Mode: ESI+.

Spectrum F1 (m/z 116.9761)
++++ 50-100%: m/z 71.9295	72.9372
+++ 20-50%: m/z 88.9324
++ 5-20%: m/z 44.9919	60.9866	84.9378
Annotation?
Likely inorganic or metal-containing ion.

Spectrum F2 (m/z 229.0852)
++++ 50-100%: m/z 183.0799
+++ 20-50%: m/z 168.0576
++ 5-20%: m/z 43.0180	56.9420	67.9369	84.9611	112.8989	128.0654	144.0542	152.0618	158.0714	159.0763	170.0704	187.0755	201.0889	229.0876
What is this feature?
Tentative composition C14H13O3+. This spectrum alone may not be enough to confirm it.
Assigned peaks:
  43.0180 C2H3O+
  158.0714 C11H10O+•
  183.0799 C13H11O+ loss of CH2O2
  187.0755 C12H11O2+ loss of C2H2O
  229.0876 precursor
Ranked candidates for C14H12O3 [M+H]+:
  2-(6-methoxynaphthalen-2-yl)prop-2-enoic acid, C=C(C(=O)O)c1ccc2cc(OC)ccc2c1, p=15%
  none of these, p=85%

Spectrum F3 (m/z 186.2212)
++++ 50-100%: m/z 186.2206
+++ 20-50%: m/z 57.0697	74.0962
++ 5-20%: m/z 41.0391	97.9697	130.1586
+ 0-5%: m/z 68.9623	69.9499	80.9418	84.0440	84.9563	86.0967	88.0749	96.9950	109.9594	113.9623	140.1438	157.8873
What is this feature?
Tentative composition C12H28N+. This spectrum alone may not be enough to confirm it.
Assigned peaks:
  41.0391 C3H5+
  57.0697 C4H9+
  74.0962 C4H12N+
  86.0967 C5H12N+
  130.1586 C8H20N+ loss of C4H8
  186.2206 precursor

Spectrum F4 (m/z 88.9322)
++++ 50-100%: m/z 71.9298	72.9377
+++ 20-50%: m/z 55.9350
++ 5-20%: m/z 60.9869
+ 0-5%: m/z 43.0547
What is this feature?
Likely inorganic or metal-containing ion.

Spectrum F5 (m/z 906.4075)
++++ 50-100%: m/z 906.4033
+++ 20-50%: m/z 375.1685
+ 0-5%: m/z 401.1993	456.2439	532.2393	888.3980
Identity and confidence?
Tentatively CSCCC(NC(=O)C(CCC(N)=O)NC(=O)C1CCCN1C(=O)C(CCSC)NC(=O)C(CC(=O)O)NC(=O)C(NC(=O)C(CC(C)C)NC(=O)C(C)N)C(C)O)C(=O)O or a related isomer (C37H63N9O13S2, [M+H]+).
Ranked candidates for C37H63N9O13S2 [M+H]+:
  CSCCC(NC(=O)C(CCC(N)=O)NC(=O)C1CCCN1C(=O)C(CCSC)NC(=O)C(CC(=O)O)NC(=O)C(NC(=O)C(CC(C)C)NC(=O)C(C)N)C(C)O)C(=O)O, p=38%
  none of these, p=62%

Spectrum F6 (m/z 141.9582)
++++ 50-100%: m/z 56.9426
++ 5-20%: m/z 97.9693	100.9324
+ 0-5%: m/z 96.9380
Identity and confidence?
Likely inorganic or metal-containing ion.

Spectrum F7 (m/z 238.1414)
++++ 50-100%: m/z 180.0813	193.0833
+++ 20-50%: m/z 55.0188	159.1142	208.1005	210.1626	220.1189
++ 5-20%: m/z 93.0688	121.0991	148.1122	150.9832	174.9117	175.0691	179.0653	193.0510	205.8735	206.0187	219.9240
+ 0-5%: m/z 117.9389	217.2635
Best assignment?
Mass differences fit C2H7N to 193.0833.

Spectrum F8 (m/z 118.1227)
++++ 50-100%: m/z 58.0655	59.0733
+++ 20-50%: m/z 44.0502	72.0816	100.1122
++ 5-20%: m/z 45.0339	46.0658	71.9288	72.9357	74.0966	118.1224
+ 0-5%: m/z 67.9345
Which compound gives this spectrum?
[M+H]+ of C6H15NO, probably N,N-Diethylethanolamine, CCN(CC)CCO.
Assigned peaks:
  44.0502 C2H6N+ loss of C4H10O
  45.0339 C2H5O+ loss of C4H11N
  46.0658 C2H8N+ loss of C4H8O
  58.0655 C3H8N+ loss of C3H8O
  74.0966 C4H12N+ loss of C2H4O
  100.1122 C6H14N+ loss of H2O
  118.1224 precursor
Ranked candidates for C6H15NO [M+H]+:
  N,N-Diethylethanolamine, CCN(CC)CCO, p=79%
  none of these, p=21%

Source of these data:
Organism: Homo sapiens
Acquired on: 6545 Q-TOF LC/MS
Study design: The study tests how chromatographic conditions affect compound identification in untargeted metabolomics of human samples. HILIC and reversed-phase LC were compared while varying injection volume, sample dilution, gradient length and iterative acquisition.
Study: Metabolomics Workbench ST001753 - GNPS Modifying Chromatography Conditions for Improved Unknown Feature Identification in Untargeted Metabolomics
